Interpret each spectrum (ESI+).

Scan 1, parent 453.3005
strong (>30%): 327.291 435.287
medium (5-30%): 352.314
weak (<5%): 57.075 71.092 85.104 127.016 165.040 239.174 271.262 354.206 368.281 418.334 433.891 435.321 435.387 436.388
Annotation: Peaks explained: 435.287 C22H44O6P+, 327.291 C20H39O3+. Ion C22H46O7P+, likely [M+H]+ of C22H45O7P; structure open. tR 190 s.
Possible structures for C22H45O7P [M+H]+ (probability): CCCCCCCCCCCCCCCCC(=O)OCC(O)COP(=O)(OC)OC (in silico) (15%); other (85%)

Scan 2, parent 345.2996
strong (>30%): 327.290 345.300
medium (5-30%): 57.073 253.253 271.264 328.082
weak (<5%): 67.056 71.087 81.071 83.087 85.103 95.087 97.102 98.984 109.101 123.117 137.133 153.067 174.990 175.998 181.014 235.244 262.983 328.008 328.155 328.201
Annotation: A weak lead: MG 17:0, C20H40O4, [M+H]+. tR 193 s.

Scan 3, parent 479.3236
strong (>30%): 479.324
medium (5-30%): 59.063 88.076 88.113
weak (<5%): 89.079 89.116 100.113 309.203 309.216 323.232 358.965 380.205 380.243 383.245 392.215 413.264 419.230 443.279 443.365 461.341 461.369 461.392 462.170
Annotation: Small ions: 88.113 C5H14N+, 88.076 C4H10NO+. tR 196 s.

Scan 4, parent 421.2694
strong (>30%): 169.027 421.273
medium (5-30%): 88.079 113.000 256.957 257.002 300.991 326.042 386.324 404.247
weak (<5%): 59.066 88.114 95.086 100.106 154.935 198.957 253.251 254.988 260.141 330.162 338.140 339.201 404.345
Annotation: Tentative formulas, best first: C21H42O6P+, score 0.22. tR 197 s.

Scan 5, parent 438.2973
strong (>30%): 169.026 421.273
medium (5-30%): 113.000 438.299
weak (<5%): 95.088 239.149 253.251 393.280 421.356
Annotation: Tentative formulas, best first: C21H45NO6P+, score 0.80. Under C21H45NO6P+: main product ions: 421.273 C21H42O6P+, 169.026 C4H10O5P+. Neutral losses: NH3 to 421.273. tR 198 s.

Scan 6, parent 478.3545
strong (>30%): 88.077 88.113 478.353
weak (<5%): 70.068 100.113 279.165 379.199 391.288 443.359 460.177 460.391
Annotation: Tentative formulas, best first: C28H48NO5+, score 0.26. Small ions: 88.113 C5H14N+, 88.077 C4H10NO+. tR 198 s.

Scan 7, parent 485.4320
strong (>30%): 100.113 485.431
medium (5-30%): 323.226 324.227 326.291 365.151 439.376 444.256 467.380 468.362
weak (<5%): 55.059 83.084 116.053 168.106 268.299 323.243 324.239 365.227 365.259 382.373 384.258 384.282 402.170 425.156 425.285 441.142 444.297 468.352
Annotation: Tentative composition C28H57N2O4+. This scan alone may not settle the call. tR 199 s.

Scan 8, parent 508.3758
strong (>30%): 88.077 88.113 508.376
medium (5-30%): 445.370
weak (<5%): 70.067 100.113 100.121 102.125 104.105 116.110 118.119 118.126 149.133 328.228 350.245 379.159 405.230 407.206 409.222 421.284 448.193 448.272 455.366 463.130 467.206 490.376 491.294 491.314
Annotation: Tentative composition C28H55KNO4+. Another ion of the same compound would help confirm this. tR 199 s.

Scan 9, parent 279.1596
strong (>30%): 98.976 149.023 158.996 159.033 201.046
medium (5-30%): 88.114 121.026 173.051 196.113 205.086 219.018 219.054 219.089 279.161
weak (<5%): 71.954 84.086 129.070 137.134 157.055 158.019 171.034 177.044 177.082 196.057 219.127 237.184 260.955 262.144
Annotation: Tentative composition C16H23O4+. May be an in-source fragment. tR 203 s.

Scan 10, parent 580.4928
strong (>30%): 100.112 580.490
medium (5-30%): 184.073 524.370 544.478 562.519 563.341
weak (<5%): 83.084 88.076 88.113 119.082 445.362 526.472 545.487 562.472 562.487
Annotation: Tentative composition C35H66NO5+. This scan alone may not settle the call. tR 203 s.

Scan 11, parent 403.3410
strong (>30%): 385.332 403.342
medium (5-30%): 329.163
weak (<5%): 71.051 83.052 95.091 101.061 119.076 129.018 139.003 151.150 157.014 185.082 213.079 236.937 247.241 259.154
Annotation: Tentatively [3-hydroxy-2,2-bis(hydroxymethyl)propyl] octadecanoate, CCCCCCCCCCCCCCCCCC(=O)OCC(CO)(CO)CO or a related isomer (C23H46O5, [M+H]+). Class: Fatty Acyls. tR 206 s.
Possible structures for C23H46O5 [M+H]+ (probability): [3-hydroxy-2,2-bis(hydroxymethyl)propyl] octadecanoate, CCCCCCCCCCCCCCCCCC(=O)OCC(CO)(CO)CO (22%); CC(CCC(C(=O)OCC(CO)(CO)CO)C(C)CC(C)(C)C)CC(C)(C)C (6%); other (72%)

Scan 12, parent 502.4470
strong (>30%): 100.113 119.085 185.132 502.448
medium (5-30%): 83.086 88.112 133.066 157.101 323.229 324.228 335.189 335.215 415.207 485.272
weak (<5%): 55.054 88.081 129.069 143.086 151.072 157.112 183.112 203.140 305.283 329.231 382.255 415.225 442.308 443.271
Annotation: Tentative formulas, best first: C29H60NO5+, score 0.75. Under C29H60NO5+: main product ions: 185.132 C14H17+, 119.085 C9H11+, 83.086 C6H11+. tR 206 s.

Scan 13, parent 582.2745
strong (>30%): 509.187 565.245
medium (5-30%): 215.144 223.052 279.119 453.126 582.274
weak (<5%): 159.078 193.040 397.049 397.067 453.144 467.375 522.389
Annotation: Assigned ions: 565.245 C29H43O7P2+, 509.187 C25H35O7P2+, 279.119 C22H15+, 215.144 C15H19O+. Tentative composition C29H46NO7P2+. tR 207 s.

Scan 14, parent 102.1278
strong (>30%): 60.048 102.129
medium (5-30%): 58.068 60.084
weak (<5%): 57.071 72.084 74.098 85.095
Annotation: Tentative composition C6H16N+. tR 207 s.

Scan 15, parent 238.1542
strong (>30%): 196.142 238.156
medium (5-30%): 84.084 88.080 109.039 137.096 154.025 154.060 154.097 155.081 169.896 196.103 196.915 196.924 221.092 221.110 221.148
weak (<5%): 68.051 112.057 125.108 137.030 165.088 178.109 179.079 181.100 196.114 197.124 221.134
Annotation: Tentative composition C12H20N3O2+. This scan alone may not settle the call. tR 208 s.

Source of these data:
Source: Homo sapiens
Study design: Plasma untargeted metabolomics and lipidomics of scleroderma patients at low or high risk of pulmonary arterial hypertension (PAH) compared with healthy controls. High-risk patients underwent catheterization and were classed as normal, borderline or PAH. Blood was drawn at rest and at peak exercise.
Material: plasma
Clinical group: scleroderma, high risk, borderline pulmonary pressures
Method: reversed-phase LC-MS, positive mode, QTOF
Treatment: peak exercise
Project: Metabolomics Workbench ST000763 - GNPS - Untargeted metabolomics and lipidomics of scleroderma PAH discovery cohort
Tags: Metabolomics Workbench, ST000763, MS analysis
